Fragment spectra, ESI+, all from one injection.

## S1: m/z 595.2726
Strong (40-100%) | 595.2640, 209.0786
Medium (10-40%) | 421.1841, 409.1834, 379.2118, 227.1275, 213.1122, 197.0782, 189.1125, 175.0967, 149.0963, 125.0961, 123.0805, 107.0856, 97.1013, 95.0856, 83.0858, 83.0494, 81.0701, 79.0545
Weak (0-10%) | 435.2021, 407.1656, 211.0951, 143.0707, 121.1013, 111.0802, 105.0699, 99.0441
Fragments with one fitting formula: 149.0963 C10H13O+, 143.0707 C7H11O3+, 123.0805 C8H11O+, 107.0856 C8H11+, 105.0699 C8H9+, 99.0441 C5H7O2+, 97.1013 C7H13+, 95.0856 C7H11+, 83.0858 C6H11+, 83.0494 C5H7O+, 81.0701 C6H9+, 79.0545 C6H7+. Ranked ion formulas (unconfirmed): C28H44NaO12+ (score 0.14, explains 97%). Observed at 301 s.

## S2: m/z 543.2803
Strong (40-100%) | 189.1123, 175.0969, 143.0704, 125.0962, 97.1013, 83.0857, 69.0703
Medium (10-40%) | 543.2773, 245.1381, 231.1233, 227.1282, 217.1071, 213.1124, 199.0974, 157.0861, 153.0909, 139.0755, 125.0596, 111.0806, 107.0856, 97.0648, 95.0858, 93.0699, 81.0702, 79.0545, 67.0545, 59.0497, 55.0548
Ion formula probably C27H43O11+. This ion alone may not settle the call. Confidence 0.63. Observed at 300 s.
Peak assignments: 55.0548 C4H7+; 59.0497 C3H7O+; 67.0545 C5H7+; 69.0703 C5H9+; 79.0545 C6H7+; 81.0702 C6H9+; 83.0857 C6H11+; 93.0699 C7H9+; 95.0858 C7H11+; 97.0648 C6H9O+; 97.1013 C7H13+; 107.0856 C8H11+; 111.0806 C7H11O+; 125.0596 C7H9O2+; 139.0755 C8H11O2+; 143.0704 C7H11O3+; 153.0909 C9H13O2+; 157.0861 C8H13O3+; 175.0969 C8H15O4+; 189.1123 C9H17O4+; 199.0974 C10H15O4+; 213.1124 C11H17O4+; 217.1071 C10H17O5+; 227.1282 C12H19O4+; 231.1233 C11H19O5+; 245.1381 C12H21O5+; 543.2773 precursor

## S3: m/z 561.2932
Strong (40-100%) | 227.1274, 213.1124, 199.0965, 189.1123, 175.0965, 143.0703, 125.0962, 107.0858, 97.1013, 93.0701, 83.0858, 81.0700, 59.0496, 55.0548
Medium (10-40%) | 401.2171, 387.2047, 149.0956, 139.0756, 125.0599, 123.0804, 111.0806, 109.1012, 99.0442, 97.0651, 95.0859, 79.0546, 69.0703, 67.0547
Fragments with one fitting formula: 143.0703 C7H11O3+, 139.0756 C8H11O2+, 125.0599 C7H9O2+, 123.0804 C8H11O+, 111.0806 C7H11O+, 109.1012 C8H13+, 107.0858 C8H11+, 99.0442 C5H7O2+, 97.1013 C7H13+, 97.0651 C6H9O+, 95.0859 C7H11+, 93.0701 C7H9+, 83.0858 C6H11+, 81.0700 C6H9+, 79.0546 C6H7+, 69.0703 C5H9+, 67.0547 C5H7+, 59.0496 C3H7O+, 55.0548 C4H7+. Ranked ion formulas (unconfirmed): C31H42N2NaO6+ (score 0.09, explains 100%). Observed at 300 s.

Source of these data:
Instrument: Q Exactive
Run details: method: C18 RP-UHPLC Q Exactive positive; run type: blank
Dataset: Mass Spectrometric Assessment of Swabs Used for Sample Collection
Tags: Swab, metabolomics, GNPS, feces
